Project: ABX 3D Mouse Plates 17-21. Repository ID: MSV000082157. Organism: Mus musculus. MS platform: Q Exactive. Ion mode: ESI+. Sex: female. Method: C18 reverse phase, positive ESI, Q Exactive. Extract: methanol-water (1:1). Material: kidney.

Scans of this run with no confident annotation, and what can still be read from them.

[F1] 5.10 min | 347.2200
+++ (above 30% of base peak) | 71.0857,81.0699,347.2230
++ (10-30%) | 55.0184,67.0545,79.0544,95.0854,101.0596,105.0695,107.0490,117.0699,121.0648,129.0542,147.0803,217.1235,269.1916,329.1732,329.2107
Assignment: Best ion formula, uncertain: C21H31O4+. This scan alone may not settle the call. Estimated probability 0.71.
Annotated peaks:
- 55.0184 C3H3O+
- 67.0545 C5H7+
- 71.0857 C5H11+
- 79.0544 C6H7+
- 81.0699 C6H9+
- 95.0854 C7H11+
- 101.0596 C5H9O2+
- 105.0695 C8H9+
- 107.0490 C7H7O+
- 117.0699 C9H9+
- 121.0648 C8H9O+
- 129.0542 C6H9O3+
- 147.0803 C10H11O+
- 329.2107 C21H29O3+ (H2O lost)
- 347.2230 C21H31O4+ precursor

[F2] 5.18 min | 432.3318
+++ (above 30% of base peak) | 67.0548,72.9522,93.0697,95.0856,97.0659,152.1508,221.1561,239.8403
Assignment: Best ion formula, uncertain: C23H46NO6+.

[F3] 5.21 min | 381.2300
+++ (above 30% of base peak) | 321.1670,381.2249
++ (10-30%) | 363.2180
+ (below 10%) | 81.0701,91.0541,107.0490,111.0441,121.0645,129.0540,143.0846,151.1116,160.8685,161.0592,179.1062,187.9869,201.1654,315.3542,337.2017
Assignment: Fragments with one fitting formula: 151.1116 C10H15O+, 121.0645 C8H9O+, 111.0441 C6H7O2+, 107.0490 C7H7O+, 91.0541 C7H7+, 81.0701 C6H9+. No formula scored well. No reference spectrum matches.

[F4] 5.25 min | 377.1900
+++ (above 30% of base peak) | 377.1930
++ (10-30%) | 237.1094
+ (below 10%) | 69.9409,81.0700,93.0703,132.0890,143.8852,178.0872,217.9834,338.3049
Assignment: Fragments with one fitting formula: 93.0703 C7H9+, 81.0700 C6H9+. No formula scored well. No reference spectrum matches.

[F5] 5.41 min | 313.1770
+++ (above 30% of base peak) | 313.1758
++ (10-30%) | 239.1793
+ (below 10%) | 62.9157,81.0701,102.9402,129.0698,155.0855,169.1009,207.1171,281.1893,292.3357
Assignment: Best ion formula, uncertain: C18H26NaO3+. Another ion of the same compound would help confirm this. Estimated probability 0.89.
Annotated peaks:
- 81.0701 C6H9+
- 129.0698 C10H9+
- 155.0855 C12H11+
- 169.1009 C13H13+
- 207.1171 C16H15+
- 239.1793 C18H23+ (H3NaO3 lost)
- 313.1758 C18H26NaO3+ precursor

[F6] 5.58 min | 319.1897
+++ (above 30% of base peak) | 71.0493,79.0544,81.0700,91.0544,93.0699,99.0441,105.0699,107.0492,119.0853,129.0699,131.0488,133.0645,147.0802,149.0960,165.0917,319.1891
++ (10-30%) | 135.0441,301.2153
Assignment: Best ion formula, uncertain: C19H27O4+. Estimated probability 0.85.
Annotated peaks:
- 71.0493 C4H7O+
- 79.0544 C6H7+
- 81.0700 C6H9+
- 91.0544 C7H7+
- 93.0699 C7H9+
- 99.0441 C5H7O2+
- 105.0699 C8H9+
- 107.0492 C7H7O+
- 119.0853 C9H11+
- 129.0699 C10H9+
- 131.0488 C9H7O+
- 133.0645 C9H9O+
- 135.0441 C8H7O2+
- 147.0802 C10H11O+
- 149.0960 C10H13O+
- 165.0917 C10H13O2+
- 319.1891 C19H27O4+ precursor

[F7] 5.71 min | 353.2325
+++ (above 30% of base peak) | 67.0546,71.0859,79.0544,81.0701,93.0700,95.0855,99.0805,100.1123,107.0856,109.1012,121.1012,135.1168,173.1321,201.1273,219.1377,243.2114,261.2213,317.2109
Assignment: Tentatively 15-keto Prostaglandin E1, CCCCCC(=O)C=CC1C(O)CC(=O)C1CCCCCCC(=O)O (C20H32O5, [M+H]+). This scan alone may not settle the call. Estimated probability 0.59.
Ranked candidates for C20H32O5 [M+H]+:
- 15-keto Prostaglandin E1, CCCCCC(=O)C=CC1C(O)CC(=O)C1CCCCCCC(=O)O (0.59)
- something else (0.41)
Annotated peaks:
- 67.0546 C5H7+
- 71.0859 C5H11+
- 79.0544 C6H7+
- 81.0701 C6H9+
- 93.0700 C7H9+
- 95.0855 C7H11+
- 99.0805 C6H11O+
- 107.0856 C8H11+
- 109.1012 C8H13+
- 121.1012 C9H13+
- 135.1168 C10H15+
- 173.1321 C13H17+
- 219.1377 C14H19O2+
- 243.2114 C18H27+
- 261.2213 C18H29O+ (C2H4O4 lost)
- 317.2109 C20H29O3+ (2 H2O lost)

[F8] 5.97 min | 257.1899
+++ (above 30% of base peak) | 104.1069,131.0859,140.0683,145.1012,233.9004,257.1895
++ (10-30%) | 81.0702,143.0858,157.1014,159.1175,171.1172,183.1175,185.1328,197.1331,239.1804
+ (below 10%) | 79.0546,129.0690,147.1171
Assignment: Ion formula C18H25O+; adduct and structure open. Estimated probability 0.99.
Annotated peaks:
- 79.0546 C6H7+
- 81.0702 C6H9+
- 129.0690 C10H9+
- 131.0859 C10H11+
- 143.0858 C11H11+
- 145.1012 C11H13+
- 147.1171 C11H15+
- 157.1014 C12H13+
- 159.1175 C12H15+ (C6H10O lost)
- 171.1172 C13H15+ (C5H10O lost)
- 183.1175 C14H15+ (C4H10O lost)
- 185.1328 C14H17+ (C4H8O lost)
- 197.1331 C15H17+ (C3H8O lost)
- 239.1804 C18H23+ (H2O lost)
- 257.1895 C18H25O+ precursor

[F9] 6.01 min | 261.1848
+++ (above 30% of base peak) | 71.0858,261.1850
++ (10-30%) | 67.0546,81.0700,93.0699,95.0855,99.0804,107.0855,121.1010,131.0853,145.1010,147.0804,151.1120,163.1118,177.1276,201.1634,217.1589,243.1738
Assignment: Tentatively the lipid FA 17:4;O (C17H26O3, [M+H-H2O]+). Estimated probability 0.64.
Annotated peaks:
- 67.0546 C5H7+
- 71.0858 C5H11+
- 81.0700 C6H9+
- 93.0699 C7H9+
- 95.0855 C7H11+
- 99.0804 C6H11O+
- 107.0855 C8H11+
- 121.1010 C9H13+
- 131.0853 C10H11+
- 145.1010 C11H13+
- 147.0804 C10H11O+
- 151.1120 C10H15O+
- 163.1118 C11H15O+ (C6H10O lost)
- 177.1276 C12H17O+ (C5H8O lost)
- 201.1634 C15H21+ (C2H4O2 lost)
- 217.1589 C15H21O+ (C2H4O lost)
- 243.1738 C17H23O+ (H2O lost)
- 261.1850 C17H25O2+ precursor

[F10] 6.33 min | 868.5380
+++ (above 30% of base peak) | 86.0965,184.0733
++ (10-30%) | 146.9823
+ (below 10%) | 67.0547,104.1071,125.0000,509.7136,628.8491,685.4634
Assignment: Fragments with one fitting formula: 104.1071 C5H14NO+, 86.0965 C5H12N+. No formula scored well. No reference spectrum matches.

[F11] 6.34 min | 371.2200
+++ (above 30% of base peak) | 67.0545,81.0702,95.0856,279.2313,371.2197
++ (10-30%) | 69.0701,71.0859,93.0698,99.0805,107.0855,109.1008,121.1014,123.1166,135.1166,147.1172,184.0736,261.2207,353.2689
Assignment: Fragments with one fitting formula: 147.1172 C11H15+, 135.1166 C10H15+, 123.1166 C9H15+, 121.1014 C9H13+, 109.1008 C8H13+, 107.0855 C8H11+, 99.0805 C6H11O+, 95.0856 C7H11+, 93.0698 C7H9+, 81.0702 C6H9+, 71.0859 C5H11+, 69.0701 C5H9+, 67.0545 C5H7+. No formula scored well. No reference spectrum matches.

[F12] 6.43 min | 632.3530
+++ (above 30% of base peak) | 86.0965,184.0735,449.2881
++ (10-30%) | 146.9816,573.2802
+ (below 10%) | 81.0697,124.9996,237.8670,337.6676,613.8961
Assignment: Best ion formula, uncertain: C29H56NNaO10P+. Another ion of the same compound would help confirm this. Estimated probability 0.53.
Annotated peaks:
- 81.0697 C6H9+
- 86.0965 C5H12N+
- 146.9816 C2H5NaO4P+
- 573.2802 C26H47NaO10P+ (C3H9N lost)

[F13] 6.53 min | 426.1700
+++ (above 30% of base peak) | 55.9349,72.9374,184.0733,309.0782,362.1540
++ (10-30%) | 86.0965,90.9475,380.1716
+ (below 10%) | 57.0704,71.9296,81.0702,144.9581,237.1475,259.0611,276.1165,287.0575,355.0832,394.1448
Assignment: Neutral losses: CH2O2 + H2O to 362.1540. Fragments with one fitting formula: 86.0965 C5H12N+, 81.0702 C6H9+, 57.0704 C4H9+. No formula scored well. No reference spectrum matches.

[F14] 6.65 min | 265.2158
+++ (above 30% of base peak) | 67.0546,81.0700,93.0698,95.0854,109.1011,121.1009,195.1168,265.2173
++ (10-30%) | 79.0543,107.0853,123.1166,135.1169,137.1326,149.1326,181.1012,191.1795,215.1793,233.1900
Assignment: Tentatively the lipid FA 16:3 methyl ester (C17H28O2, [M+H]+). Estimated probability 0.50.
Annotated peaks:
- 67.0546 C5H7+
- 79.0543 C6H7+
- 81.0700 C6H9+
- 93.0698 C7H9+
- 95.0854 C7H11+
- 107.0853 C8H11+
- 109.1011 C8H13+
- 121.1009 C9H13+
- 123.1166 C9H15+
- 135.1169 C10H15+
- 137.1326 C10H17+
- 149.1326 C11H17+
- 191.1795 C14H23+ (C3H6O2 lost)
- 215.1793 C16H23+ (CH6O2 lost)
- 233.1900 C16H25O+ (CH4O lost)
- 265.2173 C17H29O2+ precursor

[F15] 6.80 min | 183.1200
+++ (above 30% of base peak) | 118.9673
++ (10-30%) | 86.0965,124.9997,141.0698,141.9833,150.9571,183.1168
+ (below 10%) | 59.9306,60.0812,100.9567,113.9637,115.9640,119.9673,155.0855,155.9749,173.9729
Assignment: Fragments with one fitting formula: 86.0965 C5H12N+. Possible markers: 86.0965 (leucine or isoleucine immonium). No formula scored well. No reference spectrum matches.

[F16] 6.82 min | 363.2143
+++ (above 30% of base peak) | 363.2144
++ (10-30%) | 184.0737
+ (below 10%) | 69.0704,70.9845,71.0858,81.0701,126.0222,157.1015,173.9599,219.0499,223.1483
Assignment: Fragments with one fitting formula: 157.1015 C12H13+, 81.0701 C6H9+, 71.0858 C5H11+, 69.0704 C5H9+. Formula candidates: C19H32NaO5+ (score 0.08, explains 66%). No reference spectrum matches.

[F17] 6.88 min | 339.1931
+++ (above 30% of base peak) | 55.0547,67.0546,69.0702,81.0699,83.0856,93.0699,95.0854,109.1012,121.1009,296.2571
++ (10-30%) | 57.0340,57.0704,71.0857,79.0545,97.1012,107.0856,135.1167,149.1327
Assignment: Likely formula C20H28O3 ([M+Na]+, ion C20H28NaO3+). Estimated probability 0.72.
Annotated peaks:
- 55.0547 C4H7+
- 57.0340 C3H5O+
- 57.0704 C4H9+
- 67.0546 C5H7+
- 69.0702 C5H9+
- 71.0857 C5H11+
- 79.0545 C6H7+
- 81.0699 C6H9+
- 83.0856 C6H11+
- 93.0699 C7H9+
- 95.0854 C7H11+
- 97.1012 C7H13+
- 107.0856 C8H11+
- 109.1012 C8H13+
- 121.1009 C9H13+
- 135.1167 C10H15+
- 149.1327 C11H17+

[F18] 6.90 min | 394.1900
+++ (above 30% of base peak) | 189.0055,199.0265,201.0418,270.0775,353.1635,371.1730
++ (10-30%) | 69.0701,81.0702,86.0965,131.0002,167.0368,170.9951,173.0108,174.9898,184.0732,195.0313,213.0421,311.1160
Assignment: Fragments with one fitting formula: 86.0965 C5H12N+, 81.0702 C6H9+, 69.0701 C5H9+. No formula scored well. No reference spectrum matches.

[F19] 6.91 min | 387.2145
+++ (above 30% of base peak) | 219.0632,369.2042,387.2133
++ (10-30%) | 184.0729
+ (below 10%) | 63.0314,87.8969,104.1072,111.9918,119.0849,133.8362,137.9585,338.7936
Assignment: Neutral losses: H2O to 369.2042. Fragments with one fitting formula: 119.0849 C9H11+, 104.1072 C5H14NO+. No formula scored well. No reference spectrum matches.

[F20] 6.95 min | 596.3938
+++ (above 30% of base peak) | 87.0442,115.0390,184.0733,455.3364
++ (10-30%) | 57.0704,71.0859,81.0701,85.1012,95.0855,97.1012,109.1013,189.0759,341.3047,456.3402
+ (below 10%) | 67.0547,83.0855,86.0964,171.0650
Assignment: Formula candidates: C36H54NO6+ (score 0.69, explains 100%); C29H59NO9P+ (score 0.10, explains 95%). Assuming C36H54NO6+: main product ions: 455.3364 C26H47O6+, 341.3047 C21H41O3+, 189.0759 C8H13O5+, 171.0650 C8H11O4+, 115.0390 C5H7O3+, 109.1013 C8H13+, 97.1012 C7H13+, 95.0855 C7H11+, 87.0442 C4H7O2+, 86.0964 C5H12N+, 85.1012 C6H13+, 83.0855 C6H11+, 81.0701 C6H9+, 71.0859 C5H11+, 67.0547 C5H7+, 57.0704 C4H9+. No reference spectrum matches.

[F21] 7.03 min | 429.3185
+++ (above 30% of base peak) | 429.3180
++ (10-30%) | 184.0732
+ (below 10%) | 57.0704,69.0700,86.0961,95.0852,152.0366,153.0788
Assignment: Fragments with one fitting formula: 95.0852 C7H11+, 86.0961 C5H12N+, 69.0700 C5H9+, 57.0704 C4H9+. No formula scored well. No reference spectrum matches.

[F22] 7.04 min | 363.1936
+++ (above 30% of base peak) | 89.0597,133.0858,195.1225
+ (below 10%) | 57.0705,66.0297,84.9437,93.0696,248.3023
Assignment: Fragments with one fitting formula: 133.0858 C6H13O3+, 93.0696 C7H9+, 89.0597 C4H9O2+, 57.0705 C4H9+. Possible markers: 133.0858 (polyethylene glycol unit), 89.0597 (polyethylene glycol unit). Formula candidates: C17H32O6P+ (score 0.32, explains 79%). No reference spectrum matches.

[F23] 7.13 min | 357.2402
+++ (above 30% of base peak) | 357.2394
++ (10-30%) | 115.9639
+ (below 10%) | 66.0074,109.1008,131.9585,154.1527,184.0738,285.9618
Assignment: Ion formula C21H34NaO3+; adduct and structure open. Another ion of the same compound would help confirm this.

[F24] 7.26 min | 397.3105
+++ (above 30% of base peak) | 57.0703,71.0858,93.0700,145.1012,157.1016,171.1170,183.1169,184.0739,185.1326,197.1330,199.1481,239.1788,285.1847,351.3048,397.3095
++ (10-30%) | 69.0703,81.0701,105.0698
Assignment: Neutral losses: CH2O2 to 351.3048. Fragments with one fitting formula: 171.1170 C13H15+, 157.1016 C12H13+, 145.1012 C11H13+, 105.0698 C8H9+, 93.0700 C7H9+, 81.0701 C6H9+, 71.0858 C5H11+, 69.0703 C5H9+, 57.0703 C4H9+. No formula scored well. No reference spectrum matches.

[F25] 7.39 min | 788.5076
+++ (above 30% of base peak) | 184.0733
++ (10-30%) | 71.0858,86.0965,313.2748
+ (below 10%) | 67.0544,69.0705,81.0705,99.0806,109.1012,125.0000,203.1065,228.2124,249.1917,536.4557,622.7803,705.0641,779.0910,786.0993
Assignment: Fragments with one fitting formula: 86.0965 C5H12N+, 71.0858 C5H11+. No formula scored well. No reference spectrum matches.
